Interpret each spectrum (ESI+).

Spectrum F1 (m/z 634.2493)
50.0802[3]
64.9439[3]
140.0710[4] C7H10NO2+
263.0749[5]
280.1565[4]
319.0942[5]
351.1237[8]
442.1861[34] C24H28NO7+
454.1849[99] C25H28NO7+
462.8063[3]
472.1960[65] C25H30NO8+
621.2682[4]
634.2485[100] C31H40NO13+ (precursor)
Best ion formula, uncertain: C31H40NO13+. (p = 0.73). RT 224 s.

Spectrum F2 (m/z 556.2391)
85.0289[5] C4H5O2+
127.0391[2]
131.0491[15] C9H7O+
137.0596[69] C8H9O2+
145.0493[4]
151.0390[2]
151.0750[4] C9H11O2+
152.0701[2]
153.0543[2]
157.0648[2]
161.0595[11] C10H9O2+
163.0750[17] C10H11O2+
165.0548[3]
175.0751[26] C11H11O2+
179.0700[8] C10H11O3+
185.0592[2]
187.0751[49] C12H11O2+
189.0909[17] C12H13O2+
199.0749[3]
205.0856[6] C12H13O3+
217.0856[34] C13H13O3+
235.0968[5] C13H15O4+
247.0751[2]
259.0753[2]
263.1058[5] C18H15O2+
270.0876[3]
271.0961[5] C16H15O4+
279.1014[9] C18H15O3+
291.1010[23] C19H15O3+
296.1046[3]
297.1118[2]
309.1113[2]
311.1272[28]
323.1273[51]
329.1368[2]
341.1378[100]
Ion formula C26H38NO12+; adduct and structure open. Likely class: Lignan glycosides. (p = 1.00). RT 224 s.

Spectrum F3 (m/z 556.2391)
85.0288[5] C4H5O2+
119.0489[2]
127.0388[2]
131.0491[17] C9H7O+
137.0595[76] C8H9O2+
145.0493[2]
147.0439[3]
151.0387[1]
151.0753[5] C9H11O2+
152.0704[2]
153.0542[3]
157.0644[2]
161.0595[13] C10H9O2+
163.0751[19] C10H11O2+
165.0544[3]
167.0696[1]
175.0751[35] C11H11O2+
179.0700[8] C10H11O3+
187.0751[46] C12H11O2+
189.0907[17] C12H13O2+
205.0856[10] C12H13O3+
217.0856[34] C13H13O3+
235.0963[7] C13H15O4+
247.0742[2]
263.1062[6] C18H15O2+
270.0883[3]
271.0967[6] C16H15O4+
279.1013[9] C18H15O3+
291.1011[23] C19H15O3+
296.1037[3]
309.1123[3]
311.1271[33]
313.1428[2]
323.1272[49]
329.1381[3]
341.1378[100]
Ion formula C26H38NO12+; adduct and structure open. Likely class: Lignan glycosides. (p = 1.00). RT 225 s.

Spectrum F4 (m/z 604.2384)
54.0398[3]
82.9253[4]
137.0598[4] C8H9O2+
161.0597[3] C10H9O2+
228.2348[4]
321.1108[5] C20H17O4+
334.6986[5]
334.7361[7]
334.7721[7]
341.4218[4]
363.7472[4]
412.1740[15] C23H26NO6+
424.1748[81] C24H26NO6+
442.1859[17] C24H28NO7+
586.2283[9] C30H36NO11+ (H2O lost)
604.2386[100] C30H38NO12+ (precursor)
Best ion formula, uncertain: C30H38NO12+. (p = 0.85). RT 226 s.

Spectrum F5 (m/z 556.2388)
85.0287[6] C4H5O2+
105.0338[4] C7H5O+
105.0698[3]
119.0490[15] C8H7O+
127.0390[3]
131.0490[68] C9H7O+
133.0281[4] C8H5O2+
133.0641[7] C9H9O+
137.0595[100] C8H9O2+
145.0494[3]
147.0438[12] C9H7O2+
149.0594[9] C9H9O2+
151.0752[26] C9H11O2+
152.0696[3]
157.0646[3]
161.0594[99] C10H9O2+
162.0670[4]
163.0751[82] C10H11O2+
165.0545[10] C9H9O3+
175.0752[45] C11H11O2+
179.0700[43] C10H11O3+
187.0750[31] C12H11O2+
189.0908[18] C12H13O2+
193.0858[7] C11H13O3+
205.0858[23] C12H13O3+
217.0855[17] C13H13O3+
235.0962[13] C13H15O4+
251.1060[4]
279.1016[14] C18H15O3+
291.1006[15] C19H15O3+
309.1117[16]
311.1274[37]
323.1272[28]
329.1375[10] C19H21O5+
341.1375[50]
359.1497[5] C20H23O6+
Tentatively COc1cc(C(OC2OC(CO)C(O)C(O)C2O)C(CO)Oc2ccc(C=CCO)cc2OC)ccc1O or a related isomer (C26H34O12, [M+NH4]+). (p = 0.53). RT 227 s.
Chance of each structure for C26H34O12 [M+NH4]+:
  Citrusin A, COc1cc(C=CCO)ccc1OC(CO)C(O)c1ccc(OC2OC(CO)C(O)C(O)C2O)c(OC)c1, p=0.30
  COc1ccc(C(OC2OC(CO)C(O)C(O)C2O)C(CO)Oc2ccc(C=CCO)cc2OC)cc1O, p=0.13
  COc1cc(C(OC2OC(CO)C(O)C(O)C2O)C(CO)Oc2ccc(C=CCO)cc2OC)ccc1O, p=0.11
  COc1cc(C(O)C(CO)Oc2ccc(C=CCOC3OC(CO)C(O)C(O)C3O)cc2OC)ccc1O, p=0.07
  COc1cc(C(O)C(COC2OC(CO)C(O)C(O)C2O)Oc2ccc(C=CCO)cc2OC)ccc1O, p=0.07
  not listed, p=0.32

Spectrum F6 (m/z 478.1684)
99.9375[1]
106.0264[3] C4H5NNaO+
128.9060[1]
163.0385[2] C9H7O3+
164.0419[3]
181.0482[1]
185.0417[4] C6H10NaO5+
232.0696[3]
233.0777[7] C11H14NaO4+
267.8469[1]
268.0786[38] C10H15NNaO6+
312.6590[1]
316.1156[1]
325.2137[1]
395.1304[18] C17H24NaO9+ (C4H5NO lost)
478.1674[100] C21H29NNaO10+ (precursor)
Best ion formula, uncertain: C21H29NNaO10+. This ion alone may not settle the call. (p = 0.54). RT 227 s.

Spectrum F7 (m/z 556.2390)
85.0288[5] C4H5O2+
91.0548[2]
103.0548[2]
105.0336[4] C7H5O+
119.0492[14] C8H7O+
127.0389[2]
131.0491[65] C9H7O+
133.0284[4] C8H5O2+
133.0647[6] C9H9O+
137.0596[77] C8H9O2+
147.0438[13] C9H7O2+
149.0597[6] C9H9O2+
151.0752[24] C9H11O2+
153.0544[2]
157.0644[2]
161.0595[100] C10H9O2+
162.0669[5]
163.0751[74] C10H11O2+
165.0545[8] C9H9O3+
175.0752[27] C11H11O2+
179.0700[41] C10H11O3+
187.0751[21] C12H11O2+
189.0907[11] C12H13O2+
193.0858[6] C11H13O3+
205.0857[17] C12H13O3+
217.0855[9] C13H13O3+
235.0957[7] C13H15O4+
251.1060[3]
279.1010[9] C18H15O3+
291.1009[10] C19H15O3+
309.1115[14]
311.1271[28]
323.1273[12]
329.1375[7] C19H21O5+
341.1379[19]
359.1486[4]
Tentatively COc1cc(C(OC2OC(CO)C(O)C(O)C2O)C(CO)Oc2ccc(C=CCO)cc2OC)ccc1O or a related isomer (C26H34O12, [M+NH4]+). (p = 0.53). RT 228 s.
Chance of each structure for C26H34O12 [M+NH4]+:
  Citrusin A, COc1cc(C=CCO)ccc1OC(CO)C(O)c1ccc(OC2OC(CO)C(O)C(O)C2O)c(OC)c1, p=0.30
  COc1ccc(C(OC2OC(CO)C(O)C(O)C2O)C(CO)Oc2ccc(C=CCO)cc2OC)cc1O, p=0.13
  COc1cc(C(OC2OC(CO)C(O)C(O)C2O)C(CO)Oc2ccc(C=CCO)cc2OC)ccc1O, p=0.11
  COc1cc(C(O)C(CO)Oc2ccc(C=CCOC3OC(CO)C(O)C(O)C3O)cc2OC)ccc1O, p=0.07
  COc1cc(C(O)C(COC2OC(CO)C(O)C(O)C2O)Oc2ccc(C=CCO)cc2OC)ccc1O, p=0.07
  not listed, p=0.32

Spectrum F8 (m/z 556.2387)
85.0288[8] C4H5O2+
103.0544[3]
119.0492[14] C8H7O+
131.0490[81] C9H7O+
133.0286[4] C8H5O2+
133.0645[6] C9H9O+
137.0596[92] C8H9O2+
147.0441[11] C9H7O2+
149.0596[5] C9H9O2+
151.0751[23] C9H11O2+
152.0705[3]
153.0544[3]
157.0644[4]
161.0595[100] C10H9O2+
162.0675[5]
163.0751[91] C10H11O2+
165.0544[10] C9H9O3+
175.0752[37] C11H11O2+
179.0700[47] C10H11O3+
187.0751[25] C12H11O2+
189.0906[14] C12H13O2+
193.0859[7] C11H13O3+
205.0857[22] C12H13O3+
217.0853[12] C13H13O3+
235.0957[11] C13H15O4+
251.1051[3]
259.0767[3]
263.1062[3]
279.1015[13] C18H15O3+
291.1008[13] C19H15O3+
309.1110[15]
311.1276[31]
323.1277[18]
329.1390[10] C19H21O5+
341.1378[26]
359.1485[4] C20H23O6+
Tentatively COc1cc(C(OC2OC(CO)C(O)C(O)C2O)C(CO)Oc2ccc(C=CCO)cc2OC)ccc1O or a related isomer (C26H34O12, [M+NH4]+). (p = 0.53). RT 229 s.
Chance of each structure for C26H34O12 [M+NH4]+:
  Citrusin A, COc1cc(C=CCO)ccc1OC(CO)C(O)c1ccc(OC2OC(CO)C(O)C(O)C2O)c(OC)c1, p=0.30
  COc1ccc(C(OC2OC(CO)C(O)C(O)C2O)C(CO)Oc2ccc(C=CCO)cc2OC)cc1O, p=0.13
  COc1cc(C(OC2OC(CO)C(O)C(O)C2O)C(CO)Oc2ccc(C=CCO)cc2OC)ccc1O, p=0.11
  COc1cc(C(O)C(CO)Oc2ccc(C=CCOC3OC(CO)C(O)C(O)C3O)cc2OC)ccc1O, p=0.07
  COc1cc(C(O)C(COC2OC(CO)C(O)C(O)C2O)Oc2ccc(C=CCO)cc2OC)ccc1O, p=0.07
  not listed, p=0.32

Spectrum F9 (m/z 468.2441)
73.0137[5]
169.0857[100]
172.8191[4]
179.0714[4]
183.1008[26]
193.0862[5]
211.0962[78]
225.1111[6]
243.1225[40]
Formula candidates: C20H38NO11+ 0.86. If right, neutral C20H34O11, [M+NH4]+. Under C20H38NO11+: assigned ions: 243.1225 C12H19O5+, 225.1111 C12H17O4+, 211.0962 C11H15O4+, 193.0862 C11H13O3+, 183.1008 C10H15O3+, 169.0857 C9H13O3+. RT 230 s.

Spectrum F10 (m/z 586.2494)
85.0288[2]
93.0337[4]
131.0491[38] C9H7O+
133.0648[2]
137.0591[9] C8H9O2+
149.0591[9] C9H9O2+
150.0550[5] C8H8NO2+
151.0753[5] C9H11O2+
153.0908[6] C9H13O2+
161.0594[23] C10H9O2+
163.0752[47] C10H11O2+
167.0702[18] C9H11O3+
175.0751[6] C11H11O2+
177.0542[16] C10H9O3+
179.0701[7] C10H11O3+
180.0854[3]
181.0856[15] C10H13O3+
187.0750[11] C12H11O2+
191.0699[14] C11H11O3+
192.0772[2]
193.0862[5] C11H13O3+
205.0856[32] C12H13O3+
209.0806[100] C11H13O4+
217.0862[12] C13H13O3+
235.0958[11] C13H15O4+
247.0959[4]
300.0992[3]
309.1116[3]
321.1118[5] C20H17O4+
330.6947[2]
339.1238[4]
341.1387[8]
353.1363[12]
371.1472[14]
417.0246[2]
556.4846[2]
Tentatively COc1cc(C=CCO)ccc1OC(CO)C(OC1OC(CO)C(O)C(O)C1O)c1cc(OC)c(O)c(OC)c1 or a related isomer (C27H36O13, [M+NH4]+). (p = 0.52). RT 230 s.
Chance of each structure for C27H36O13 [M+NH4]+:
  COc1cc(C=CCO)ccc1OC(CO)C(OC1OC(CO)C(O)C(O)C1O)c1cc(OC)c(O)c(OC)c1, p=0.15
  COc1cc(C=CCO)ccc1OC(CO)C(O)c1cc(OC)c(OC2OC(CO)C(O)C(O)C2O)c(OC)c1, p=0.07
  Guaiacylglycerol beta-sinapyl ether 7-O-glucoside, COc1cc(C(OC2OC(CO)C(O)C(O)C2O)C(CO)Oc2c(OC)cc(C=CCO)cc2OC)ccc1O, p=0.04
  Citrusin B, COc1cc(C(O)C(CO)Oc2c(OC)cc(C=CCO)cc2OC)ccc1OC1OC(CO)C(O)C(O)C1O, p=0.03
  not listed, p=0.71

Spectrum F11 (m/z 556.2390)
85.0288[6] C4H5O2+
91.0546[2]
103.0543[3]
105.0337[4]
105.0702[2]
119.0492[16] C8H7O+
127.0388[2]
131.0491[91] C9H7O+
133.0282[4] C8H5O2+
133.0647[7] C9H9O+
137.0596[72] C8H9O2+
145.0494[2]
147.0438[13] C9H7O2+
149.0595[7] C9H9O2+
151.0751[25] C9H11O2+
161.0595[99] C10H9O2+
162.0669[5]
163.0751[100] C10H11O2+
165.0544[8] C9H9O3+
175.0751[31] C11H11O2+
179.0700[46] C10H11O3+
187.0752[19] C12H11O2+
189.0908[10] C12H13O2+
193.0857[7] C11H13O3+
205.0857[18] C12H13O3+
217.0856[8] C13H13O3+
235.0962[6] C13H15O4+
251.1060[3]
279.1010[10] C18H15O3+
291.1007[9] C19H15O3+
309.1116[14]
311.1271[27]
323.1273[12]
329.1377[7] C19H21O5+
341.1378[18]
359.1478[4]
Tentatively COc1cc(C(OC2OC(CO)C(O)C(O)C2O)C(CO)Oc2ccc(C=CCO)cc2OC)ccc1O or a related isomer (C26H34O12, [M+NH4]+). (p = 0.53). RT 230 s.
Chance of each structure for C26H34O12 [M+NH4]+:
  Citrusin A, COc1cc(C=CCO)ccc1OC(CO)C(O)c1ccc(OC2OC(CO)C(O)C(O)C2O)c(OC)c1, p=0.30
  COc1ccc(C(OC2OC(CO)C(O)C(O)C2O)C(CO)Oc2ccc(C=CCO)cc2OC)cc1O, p=0.13
  COc1cc(C(OC2OC(CO)C(O)C(O)C2O)C(CO)Oc2ccc(C=CCO)cc2OC)ccc1O, p=0.11
  COc1cc(C(O)C(CO)Oc2ccc(C=CCOC3OC(CO)C(O)C(O)C3O)cc2OC)ccc1O, p=0.07
  COc1cc(C(O)C(COC2OC(CO)C(O)C(O)C2O)Oc2ccc(C=CCO)cc2OC)ccc1O, p=0.07
  not listed, p=0.32

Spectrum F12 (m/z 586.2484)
93.0338[4]
121.0654[3]
127.0054[3]
131.0489[18] C9H7O+
137.0591[4] C8H9O2+
149.0595[11] C9H9O2+
151.0748[3]
153.0901[3]
161.0595[18] C10H9O2+
163.0748[30] C10H11O2+
167.0701[12] C9H11O3+
175.0748[4] C11H11O2+
177.0540[17] C10H9O3+
179.0708[5] C10H11O3+
181.0857[14] C10H13O3+
187.0746[6] C12H11O2+
191.0706[8] C11H11O3+
193.0863[3]
205.0858[12] C12H13O3+
209.0803[100] C11H13O4+
217.0861[6] C13H13O3+
235.0965[6] C13H15O4+
250.1501[3]
280.7585[3]
297.0923[3]
334.7765[4]
341.1383[4]
371.1485[4]
381.1391[3]
434.8713[3]
Tentatively COc1cc(C=CCO)ccc1OC(CO)C(OC1OC(CO)C(O)C(O)C1O)c1cc(OC)c(O)c(OC)c1 or a related isomer (C27H36O13, [M+NH4]+). (p = 0.52). RT 232 s.
Chance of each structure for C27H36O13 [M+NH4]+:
  COc1cc(C=CCO)ccc1OC(CO)C(OC1OC(CO)C(O)C(O)C1O)c1cc(OC)c(O)c(OC)c1, p=0.15
  COc1cc(C=CCO)ccc1OC(CO)C(O)c1cc(OC)c(OC2OC(CO)C(O)C(O)C2O)c(OC)c1, p=0.07
  Guaiacylglycerol beta-sinapyl ether 7-O-glucoside, COc1cc(C(OC2OC(CO)C(O)C(O)C2O)C(CO)Oc2c(OC)cc(C=CCO)cc2OC)ccc1O, p=0.04
  Citrusin B, COc1cc(C(O)C(CO)Oc2c(OC)cc(C=CCO)cc2OC)ccc1OC1OC(CO)C(O)C(O)C1O, p=0.03
  not listed, p=0.71

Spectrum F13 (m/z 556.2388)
85.0289[5] C4H5O2+
105.0339[3]
105.0702[2]
119.0493[14] C8H7O+
127.0389[3]
131.0490[87] C9H7O+
133.0283[3]
133.0645[6] C9H9O+
137.0596[79] C8H9O2+
145.0492[3]
147.0440[12] C9H7O2+
149.0600[7] C9H9O2+
151.0752[26] C9H11O2+
161.0595[100] C10H9O2+
162.0671[5]
163.0752[98] C10H11O2+
165.0546[6] C9H9O3+
175.0752[26] C11H11O2+
179.0700[46] C10H11O3+
180.0855[2]
187.0752[23] C12H11O2+
189.0908[5] C12H13O2+
193.0863[5] C11H13O3+
205.0853[19] C12H13O3+
217.0854[13] C13H13O3+
235.0952[8]
251.1066[3]
279.1006[12] C18H15O3+
291.1020[14] C19H15O3+
296.1062[2]
309.1114[16]
311.1272[26]
323.1272[19]
329.1373[7] C19H21O5+
341.1382[29]
359.1501[2]
Tentatively COc1cc(C(OC2OC(CO)C(O)C(O)C2O)C(CO)Oc2ccc(C=CCO)cc2OC)ccc1O or a related isomer (C26H34O12, [M+NH4]+). (p = 0.53). RT 232 s.
Chance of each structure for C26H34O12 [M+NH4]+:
  Citrusin A, COc1cc(C=CCO)ccc1OC(CO)C(O)c1ccc(OC2OC(CO)C(O)C(O)C2O)c(OC)c1, p=0.30
  COc1ccc(C(OC2OC(CO)C(O)C(O)C2O)C(CO)Oc2ccc(C=CCO)cc2OC)cc1O, p=0.13
  COc1cc(C(OC2OC(CO)C(O)C(O)C2O)C(CO)Oc2ccc(C=CCO)cc2OC)ccc1O, p=0.11
  COc1cc(C(O)C(CO)Oc2ccc(C=CCOC3OC(CO)C(O)C(O)C3O)cc2OC)ccc1O, p=0.07
  COc1cc(C(O)C(COC2OC(CO)C(O)C(O)C2O)Oc2ccc(C=CCO)cc2OC)ccc1O, p=0.07
  not listed, p=0.32

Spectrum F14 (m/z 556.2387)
85.0289[10] C4H5O2+
119.0490[2]
127.0388[2]
131.0491[16] C9H7O+
137.0596[96] C8H9O2+
145.0493[5] C6H9O4+
147.0444[2]
151.0751[5] C9H11O2+
153.0544[4] C8H9O3+
157.0644[2]
161.0594[11] C10H9O2+
163.0752[20] C10H11O2+
165.0545[4] C9H9O3+
175.0751[29] C11H11O2+
179.0699[10] C10H11O3+
180.0858[3]
187.0751[50] C12H11O2+
189.0908[22] C12H13O2+
199.0755[3]
205.0860[8] C12H13O3+
217.0857[42] C13H13O3+
219.1012[2]
235.0960[7] C13H15O4+
247.0746[3]
263.1072[6] C18H15O2+
270.0887[4]
271.0964[5] C16H15O4+
279.1004[9] C18H15O3+
291.1010[30] C19H15O3+
296.1035[4]
309.1110[4]
311.1270[35]
313.1399[2]
323.1273[64]
329.1374[5] C19H21O5+
341.1379[100]
Ion formula C26H38NO12+; adduct and structure open. Likely class: Lignan glycosides. (p = 1.00). RT 233 s.

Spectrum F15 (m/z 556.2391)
85.0288[10] C4H5O2+
97.0287[3]
99.0442[2]
127.0384[4]
131.0489[11] C9H7O+
137.0596[83] C8H9O2+
145.0492[6] C6H9O4+
151.0753[3]
153.0544[4]
157.0647[1]
161.0594[3]
163.0752[13] C10H11O2+
165.0544[2]
175.0751[24] C11H11O2+
179.0696[4]
180.0863[2]
187.0751[48] C12H11O2+
189.0907[22] C12H13O2+
205.0856[3]
217.0856[41] C13H13O3+
235.0962[5] C13H15O4+
247.0755[2]
259.0748[2]
263.1054[5]
270.0870[5]
271.0962[5] C16H15O4+
279.1013[6] C18H15O3+
291.1010[25] C19H15O3+
296.1043[3]
297.1113[2]
308.1031[2]
309.1112[2]
311.1270[34]
323.1272[65]
329.1393[2]
341.1377[100]
Ion formula C26H38NO12+; adduct and structure open. Likely class: Lignan glycosides. (p = 1.00). RT 234 s.

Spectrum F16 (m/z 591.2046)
58.9956[1]
151.1438[2]
163.0727[2] C8H12NaO2+
175.0360[4] C8H8NaO3+
219.0618[3] C10H12NaO4+
232.0703[10] C11H13NaO4+•
305.1246[2]
351.1042[8] C15H20NaO8+
365.1198[6] C16H22NaO8+
380.1538[2]
381.1120[2]
429.1519[14] C21H26NaO8+
444.0229[2]
591.2040[100] C27H36NaO13+ (precursor)
Tentatively Citrusin B, COc1cc(C(O)C(CO)Oc2c(OC)cc(C=CCO)cc2OC)ccc1OC1OC(CO)C(O)C(O)C1O or a related isomer (C27H36O13, [M+Na]+). (p = 0.59). RT 234 s.
Chance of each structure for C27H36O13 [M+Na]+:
  Citrusin B, COc1cc(C(O)C(CO)Oc2c(OC)cc(C=CCO)cc2OC)ccc1OC1OC(CO)C(O)C(O)C1O, p=0.59
  not listed, p=0.41

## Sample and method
Sample origin: Fraxinus pennsylvanica
Instrument: Orbitrap Fusion
Material: stem
Setting: botanical garden, adult live plants
Dataset: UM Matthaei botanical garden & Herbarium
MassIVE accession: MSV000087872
